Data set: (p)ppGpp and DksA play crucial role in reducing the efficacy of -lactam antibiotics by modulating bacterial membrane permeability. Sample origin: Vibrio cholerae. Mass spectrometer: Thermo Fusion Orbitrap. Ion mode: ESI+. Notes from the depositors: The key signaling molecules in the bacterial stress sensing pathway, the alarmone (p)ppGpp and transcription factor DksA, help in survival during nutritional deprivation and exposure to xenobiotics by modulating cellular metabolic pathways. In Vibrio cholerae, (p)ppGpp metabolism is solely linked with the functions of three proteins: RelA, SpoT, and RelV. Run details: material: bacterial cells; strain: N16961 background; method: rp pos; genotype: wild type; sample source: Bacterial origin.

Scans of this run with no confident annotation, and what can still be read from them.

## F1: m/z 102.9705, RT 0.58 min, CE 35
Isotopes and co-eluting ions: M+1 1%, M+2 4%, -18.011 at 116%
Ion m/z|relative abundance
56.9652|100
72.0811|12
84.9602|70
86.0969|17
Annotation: Reads as inorganic or metal-containing ion. Confidence 0.80.

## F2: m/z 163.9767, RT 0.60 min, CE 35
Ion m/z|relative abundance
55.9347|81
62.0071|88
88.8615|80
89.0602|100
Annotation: Reads as inorganic or metal-containing ion. A better scan would help confirm this. Confidence 0.78.

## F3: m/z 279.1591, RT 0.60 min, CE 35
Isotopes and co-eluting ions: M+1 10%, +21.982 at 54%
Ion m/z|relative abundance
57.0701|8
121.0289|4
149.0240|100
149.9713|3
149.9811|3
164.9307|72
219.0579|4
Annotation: Tentatively Dibutyl phthalate, CCCCOC(=O)c1ccccc1C(=O)OCCCC or a related isomer (C16H22O4, [M+H]+). Confidence 0.66.
Annotated peaks: 149.0240 C8H5O3+ | 57.0701 C4H9+
Candidates for C16H22O4 [M+H]+, with the chance of each: 0.49 Dibutyl phthalate, CCCCOC(=O)c1ccccc1C(=O)OCCCC | 0.09 Diisobutyl phthalate, CC(C)COC(=O)c1ccccc1C(=O)OCC(C)C | 0.04 2-Methyl butyl propyl phthalate, CCCOC(=O)c1ccccc1C(=O)OCC(C)CC | 0.03 Octyl hydrogen phthalate, CCCCCCCCOC(=O)c1ccccc1C(=O)O | 0.35 something else

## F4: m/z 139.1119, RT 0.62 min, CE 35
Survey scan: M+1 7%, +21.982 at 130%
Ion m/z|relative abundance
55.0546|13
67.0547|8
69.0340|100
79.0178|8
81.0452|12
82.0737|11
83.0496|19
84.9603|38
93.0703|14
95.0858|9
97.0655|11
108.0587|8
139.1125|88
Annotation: Tentatively Isophorone, CC1=CC(=O)CC(C)(C)C1 or a related isomer (C9H14O, [M+H]+). Confidence 0.55.
Annotated peaks: 139.1125 precursor | 97.0655 C6H9O+ | 95.0858 C7H11+ | 93.0703 C7H9+ | 83.0496 C5H7O+ | 69.0340 C4H5O+ | 67.0547 C5H7+ | 55.0546 C4H7+
Candidates for C9H14O [M+H]+, with the chance of each: 0.33 Isophorone, CC1=CC(=O)CC(C)(C)C1 | 0.10 3,4,5-trimethylcyclohex-2-en-1-one, CC1=CC(=O)CC(C)C1C | 0.08 4-ethyl-3-methylcyclohex-2-en-1-one, CCC1CCC(=O)C=C1C | 0.49 something else

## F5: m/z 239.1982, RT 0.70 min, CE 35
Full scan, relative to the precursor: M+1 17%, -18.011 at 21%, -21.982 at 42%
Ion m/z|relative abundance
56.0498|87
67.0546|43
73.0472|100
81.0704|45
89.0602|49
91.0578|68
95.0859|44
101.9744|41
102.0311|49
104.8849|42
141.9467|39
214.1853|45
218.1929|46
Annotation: Reads as siloxane background ion. A better scan would help confirm this. Confidence 0.93.

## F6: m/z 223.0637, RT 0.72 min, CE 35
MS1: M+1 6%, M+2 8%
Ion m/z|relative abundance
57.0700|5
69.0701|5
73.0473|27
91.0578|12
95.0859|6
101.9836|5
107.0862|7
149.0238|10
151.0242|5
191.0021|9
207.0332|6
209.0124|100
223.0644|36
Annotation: Reads as metal adduct ion. Confidence 0.55.

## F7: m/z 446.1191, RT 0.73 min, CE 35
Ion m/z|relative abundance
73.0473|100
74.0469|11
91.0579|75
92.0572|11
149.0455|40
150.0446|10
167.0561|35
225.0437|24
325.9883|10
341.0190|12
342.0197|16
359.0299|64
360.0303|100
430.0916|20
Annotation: Reads as siloxane background ion. Confidence 0.95.

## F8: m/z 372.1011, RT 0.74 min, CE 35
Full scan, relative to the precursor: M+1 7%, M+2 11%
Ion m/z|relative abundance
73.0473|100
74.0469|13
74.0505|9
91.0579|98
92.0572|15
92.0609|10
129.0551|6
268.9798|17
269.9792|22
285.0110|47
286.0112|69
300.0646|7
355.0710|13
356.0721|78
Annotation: Reads as metal adduct ion. A better scan would help confirm this. Confidence 0.91.
